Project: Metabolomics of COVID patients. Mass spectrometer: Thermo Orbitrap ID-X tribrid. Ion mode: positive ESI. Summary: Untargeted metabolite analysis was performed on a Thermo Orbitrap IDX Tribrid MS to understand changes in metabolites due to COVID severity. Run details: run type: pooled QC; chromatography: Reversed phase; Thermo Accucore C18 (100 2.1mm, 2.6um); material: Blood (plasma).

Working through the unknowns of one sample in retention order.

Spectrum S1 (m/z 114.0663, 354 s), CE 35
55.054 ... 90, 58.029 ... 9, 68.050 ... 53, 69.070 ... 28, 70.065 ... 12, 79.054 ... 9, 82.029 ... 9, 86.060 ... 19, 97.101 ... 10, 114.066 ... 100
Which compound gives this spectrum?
Composition C4H8N3O+; not identified further. The spectrum may be mixed.

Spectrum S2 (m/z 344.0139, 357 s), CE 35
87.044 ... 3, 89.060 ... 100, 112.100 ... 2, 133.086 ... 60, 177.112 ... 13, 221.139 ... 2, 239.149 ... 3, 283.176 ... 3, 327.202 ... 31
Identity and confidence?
Fragments with one fitting formula: 133.086 C6H13O3+, 89.060 C4H9O2+. Possible markers: 133.086 (polyethylene glycol unit), 89.060 (polyethylene glycol unit). The spectrum may be mixed.

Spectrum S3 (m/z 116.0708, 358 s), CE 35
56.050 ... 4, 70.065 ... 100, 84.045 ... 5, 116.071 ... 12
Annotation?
C5H10NO2+; most likely C5H9NO2 as [M+H]+. No structure assigned. Confidence 0.86.
Fragment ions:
- m/z 56.050 C3H6N+ (C2H4O2 lost)
- m/z 70.065 C4H8N+ (CH2O2 lost)
- m/z 84.045 C4H6NO+ (CH4O lost)
- m/z 116.071 precursor
Candidates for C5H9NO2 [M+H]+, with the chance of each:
- Proline, O=C(O)C1CCCN1, p=0.36
- none of these, p=0.64

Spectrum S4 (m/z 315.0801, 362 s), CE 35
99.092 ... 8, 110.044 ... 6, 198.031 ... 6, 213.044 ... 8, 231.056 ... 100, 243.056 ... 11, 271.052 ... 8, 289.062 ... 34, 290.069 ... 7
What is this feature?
Composition C10H16N2NaO8+; not identified further. This scan alone may not settle the call. Much of the strong signal is not assigned to this ion.

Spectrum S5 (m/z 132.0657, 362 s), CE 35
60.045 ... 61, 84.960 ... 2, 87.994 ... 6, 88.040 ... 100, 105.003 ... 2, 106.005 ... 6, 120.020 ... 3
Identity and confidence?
C5H10NO3+; most likely C5H9NO3 as [M+H]+. No structure assigned. Confidence 0.72.
Fragment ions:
- m/z 60.045 C2H6NO+ (C3H4O2 lost)
- m/z 88.040 C3H6NO2+ (C2H4O lost)

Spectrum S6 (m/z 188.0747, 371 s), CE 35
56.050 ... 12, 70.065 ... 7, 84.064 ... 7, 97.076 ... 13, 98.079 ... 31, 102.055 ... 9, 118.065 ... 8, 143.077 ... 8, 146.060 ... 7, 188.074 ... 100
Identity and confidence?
Composition C7H11N2O4+; not identified further. What was isolated is the M+1 isotope of that ion.

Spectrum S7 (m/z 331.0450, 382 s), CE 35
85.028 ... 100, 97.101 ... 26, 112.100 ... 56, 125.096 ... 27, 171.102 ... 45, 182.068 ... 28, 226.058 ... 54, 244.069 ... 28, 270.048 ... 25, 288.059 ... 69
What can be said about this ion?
Likely calcium adduct ion: CaC10H15N2O8+. This scan alone may not settle the call. Confidence 0.70.

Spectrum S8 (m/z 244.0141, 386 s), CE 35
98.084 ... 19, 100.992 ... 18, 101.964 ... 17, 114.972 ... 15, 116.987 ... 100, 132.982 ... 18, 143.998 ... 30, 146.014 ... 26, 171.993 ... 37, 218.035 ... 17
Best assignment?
Likely iron adduct ion: FeC7H12N2O4+. Confidence 0.76.

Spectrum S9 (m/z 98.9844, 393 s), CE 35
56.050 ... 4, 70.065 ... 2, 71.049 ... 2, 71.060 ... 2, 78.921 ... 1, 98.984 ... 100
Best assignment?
No confident match or formula.

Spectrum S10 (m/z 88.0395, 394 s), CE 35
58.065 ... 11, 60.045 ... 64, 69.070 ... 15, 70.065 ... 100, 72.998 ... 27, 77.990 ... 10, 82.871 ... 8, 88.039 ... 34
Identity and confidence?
C3H6NO2+; most likely C3H5NO2 as [M+H]+. No structure assigned.

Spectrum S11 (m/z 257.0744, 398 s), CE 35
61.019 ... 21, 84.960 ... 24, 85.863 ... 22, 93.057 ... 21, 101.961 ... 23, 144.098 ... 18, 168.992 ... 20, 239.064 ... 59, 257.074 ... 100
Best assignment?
Composition C8H14N2NaO6+; not identified further. Another ion of the same compound would help confirm this.

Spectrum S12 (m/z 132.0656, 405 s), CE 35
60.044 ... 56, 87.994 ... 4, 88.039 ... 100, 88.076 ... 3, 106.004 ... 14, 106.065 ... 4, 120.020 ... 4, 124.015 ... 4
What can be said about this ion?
C5H10NO3+; most likely C5H9NO3 as [M+H]+. No structure assigned. Confidence 0.72.
Fragment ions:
- m/z 60.044 C2H6NO+ (C3H4O2 lost)
- m/z 88.039 C3H6NO2+ (C2H4O lost)

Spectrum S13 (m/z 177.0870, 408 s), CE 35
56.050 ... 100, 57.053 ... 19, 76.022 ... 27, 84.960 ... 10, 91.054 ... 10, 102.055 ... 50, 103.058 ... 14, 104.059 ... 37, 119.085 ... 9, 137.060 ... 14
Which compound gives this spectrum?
C6H13N2O4+; most likely C6H12N2O4 as [M+H]+. No structure assigned. Class: Carboxylic acids and derivatives. Confidence 0.75.
Fragment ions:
- m/z 56.050 C3H6N+
- m/z 102.055 C4H8NO2+ (C2H5NO2 lost)
Candidates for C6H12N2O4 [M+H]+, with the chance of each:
- Ethylenediaminediacetic acid, O=C(O)CNCCNCC(=O)O, p=0.29
- 2-amino-4-(2-aminoacetyl)oxybutanoic acid, NCC(=O)OCCC(N)C(=O)O, p=0.23
- Glycyl-dl-threonine, CC(O)C(NC(=O)CN)C(=O)O, p=0.03
- none of these, p=0.45

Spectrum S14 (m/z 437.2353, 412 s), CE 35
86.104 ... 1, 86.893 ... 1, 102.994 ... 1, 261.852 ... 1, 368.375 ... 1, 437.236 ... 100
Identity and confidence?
Composition C18H38NaO10+; not identified further. Another ion of the same compound would help confirm this.

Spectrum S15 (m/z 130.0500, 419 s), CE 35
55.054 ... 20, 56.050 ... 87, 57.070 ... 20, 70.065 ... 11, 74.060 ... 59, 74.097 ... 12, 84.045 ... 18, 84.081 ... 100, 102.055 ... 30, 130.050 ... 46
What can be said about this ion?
Composition C5H8NO3+; not identified further. Confidence 0.95.
Fragment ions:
- m/z 55.054 C4H7+ (CHNO3 lost)
- m/z 56.050 C3H6N+ (C2H2O3 lost)
- m/z 74.060 C3H8NO+ (C2O2 lost)
- m/z 84.045 C4H6NO+ (CH2O2 lost)
- m/z 102.055 C4H8NO2+ (CO lost)
- m/z 130.050 precursor

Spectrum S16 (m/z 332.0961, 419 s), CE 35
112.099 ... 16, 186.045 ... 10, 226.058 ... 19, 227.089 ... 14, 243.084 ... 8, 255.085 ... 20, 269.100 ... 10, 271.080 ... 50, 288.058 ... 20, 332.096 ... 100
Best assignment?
Tentative composition C16H15N2O6+. What was isolated is the M+1 isotope of that ion.

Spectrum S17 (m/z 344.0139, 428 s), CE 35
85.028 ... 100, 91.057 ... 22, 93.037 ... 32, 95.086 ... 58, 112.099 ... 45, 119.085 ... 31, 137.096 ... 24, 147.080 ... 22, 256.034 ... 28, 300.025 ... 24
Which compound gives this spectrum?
Fragments with one fitting formula: 137.096 C9H13O+, 119.085 C9H11+, 95.086 C7H11+, 85.028 C4H5O2+. The spectrum may be mixed.

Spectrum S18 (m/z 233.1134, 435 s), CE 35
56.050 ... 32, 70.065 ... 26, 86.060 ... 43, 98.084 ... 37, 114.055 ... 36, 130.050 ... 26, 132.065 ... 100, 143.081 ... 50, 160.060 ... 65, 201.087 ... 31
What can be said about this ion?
Tentative composition C9H17N2O5+. Confidence 0.78.
Fragment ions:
- m/z 56.050 C3H6N+
- m/z 70.065 C4H8N+
- m/z 86.060 C4H8NO+
- m/z 114.055 C5H8NO2+
- m/z 130.050 C5H8NO3+
- m/z 132.065 C5H10NO3+
- m/z 143.081 C6H11N2O2+ (C3H6O3 lost)
- m/z 160.060 C6H10NO4+ (C3H7NO lost)
- m/z 201.087 C8H13N2O4+ (CH4O lost)

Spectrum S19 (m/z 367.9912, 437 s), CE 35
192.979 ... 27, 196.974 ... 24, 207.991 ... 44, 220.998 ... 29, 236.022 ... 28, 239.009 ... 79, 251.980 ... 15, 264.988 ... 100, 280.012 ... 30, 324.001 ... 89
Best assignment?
Likely iron adduct ion: FeC9H14NO11+. Confidence 0.84.

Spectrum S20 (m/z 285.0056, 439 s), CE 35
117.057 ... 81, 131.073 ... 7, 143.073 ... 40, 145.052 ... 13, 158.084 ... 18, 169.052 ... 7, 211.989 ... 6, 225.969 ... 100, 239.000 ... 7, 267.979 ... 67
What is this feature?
Tentative composition C11H12BrN2O2+. What was isolated is the M+2 isotope of that ion.

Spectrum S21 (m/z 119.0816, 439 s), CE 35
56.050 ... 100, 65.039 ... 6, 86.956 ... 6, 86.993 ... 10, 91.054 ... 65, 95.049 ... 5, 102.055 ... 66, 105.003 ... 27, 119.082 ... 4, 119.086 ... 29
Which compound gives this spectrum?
C4H11N2O2+; most likely C4H10N2O2 as [M+H]+. No structure assigned. Confidence 0.80. The spectrum may be mixed.
Fragment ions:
- m/z 56.050 C3H6N+ (CH5NO2 lost)
- m/z 102.055 C4H8NO2+ (NH3 lost)
- m/z 119.082 precursor
Candidates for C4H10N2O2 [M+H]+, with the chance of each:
- 2,4-Diaminobutyric acid, NCCC(N)C(=O)O, p=0.47
- N-(2-Aminoethyl)glycine, NCCNCC(=O)O, p=0.15
- 2,3-diaminobutanoic acid, CC(N)C(N)C(=O)O, p=0.03
- none of these, p=0.35

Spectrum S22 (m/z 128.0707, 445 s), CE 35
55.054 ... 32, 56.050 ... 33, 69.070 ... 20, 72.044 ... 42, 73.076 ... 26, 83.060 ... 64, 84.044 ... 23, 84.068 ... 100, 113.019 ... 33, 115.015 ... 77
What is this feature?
Tentative composition C6H10NO2+. Much of the strong signal is not assigned to this ion.

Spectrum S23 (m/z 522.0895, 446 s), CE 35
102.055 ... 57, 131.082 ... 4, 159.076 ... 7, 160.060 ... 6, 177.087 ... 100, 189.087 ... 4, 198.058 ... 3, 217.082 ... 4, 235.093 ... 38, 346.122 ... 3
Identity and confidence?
Fragments with one fitting formula: 160.060 C6H10NO4+, 159.076 C6H11N2O3+, 102.055 C4H8NO2+.

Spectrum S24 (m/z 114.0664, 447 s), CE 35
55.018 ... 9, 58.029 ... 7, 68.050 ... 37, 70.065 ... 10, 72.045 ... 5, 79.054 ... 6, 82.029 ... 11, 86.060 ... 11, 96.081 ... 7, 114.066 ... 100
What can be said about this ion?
C4H8N3O+; most likely C4H7N3O as [M+H]+. No structure assigned. The spectrum may be mixed.

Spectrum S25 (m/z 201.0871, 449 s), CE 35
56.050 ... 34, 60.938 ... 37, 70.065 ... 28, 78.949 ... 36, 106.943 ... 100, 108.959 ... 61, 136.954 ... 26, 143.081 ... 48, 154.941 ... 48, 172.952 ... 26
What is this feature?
Tentative composition C8H13N2O4+. May be an in-source fragment. Much of the strong signal is not assigned to this ion.

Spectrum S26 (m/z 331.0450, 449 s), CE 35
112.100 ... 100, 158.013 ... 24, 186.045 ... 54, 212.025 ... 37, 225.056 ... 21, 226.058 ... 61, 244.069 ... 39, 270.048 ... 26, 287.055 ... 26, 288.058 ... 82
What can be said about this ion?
Likely calcium adduct ion: CaC10H15N2O8+. This scan alone may not settle the call. Confidence 0.70.

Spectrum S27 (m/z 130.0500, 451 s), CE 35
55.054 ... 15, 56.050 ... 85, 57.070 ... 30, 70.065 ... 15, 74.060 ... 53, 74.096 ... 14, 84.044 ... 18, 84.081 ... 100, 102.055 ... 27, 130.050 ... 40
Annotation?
Composition C5H8NO3+; not identified further. Confidence 0.95.
Fragment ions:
- m/z 55.054 C4H7+ (CHNO3 lost)
- m/z 56.050 C3H6N+ (C2H2O3 lost)
- m/z 74.060 C3H8NO+ (C2O2 lost)
- m/z 84.044 C4H6NO+ (CH2O2 lost)
- m/z 102.055 C4H8NO2+ (CO lost)
- m/z 130.050 precursor

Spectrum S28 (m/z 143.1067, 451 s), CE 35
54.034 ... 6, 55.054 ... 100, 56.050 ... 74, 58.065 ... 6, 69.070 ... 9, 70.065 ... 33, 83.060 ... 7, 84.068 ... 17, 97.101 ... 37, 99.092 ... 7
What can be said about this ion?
Precursor loses CH2O2 to 97.101. Fragments with one fitting formula: 99.092 C5H11N2+, 97.101 C7H13+, 83.060 C4H7N2+, 70.065 C4H8N+, 69.070 C5H9+, 55.054 C4H7+. Possible markers: 70.065 (proline immonium). The spectrum may be mixed.

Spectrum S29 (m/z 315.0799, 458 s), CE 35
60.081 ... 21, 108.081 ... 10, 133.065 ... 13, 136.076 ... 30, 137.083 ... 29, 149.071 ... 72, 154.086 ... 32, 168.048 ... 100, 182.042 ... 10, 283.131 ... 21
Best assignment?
Composition C10H16N2NaO8+; not identified further. This scan alone may not settle the call. Confidence 0.98.
Fragment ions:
- m/z 60.081 C3H10N+
- m/z 108.081 C7H10N+
- m/z 133.065 C9H9O+
- m/z 136.076 C8H10NO+
- m/z 137.083 C8H11NO+•
- m/z 149.071 C8H9N2O+
- m/z 154.086 C8H12NO2+
- m/z 182.042 C6H9NNaO4+

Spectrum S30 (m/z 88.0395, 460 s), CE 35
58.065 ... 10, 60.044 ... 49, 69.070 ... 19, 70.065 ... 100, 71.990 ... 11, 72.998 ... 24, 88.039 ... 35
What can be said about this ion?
Tentative composition C3H6NO2+. May be an in-source fragment. The spectrum may be mixed.
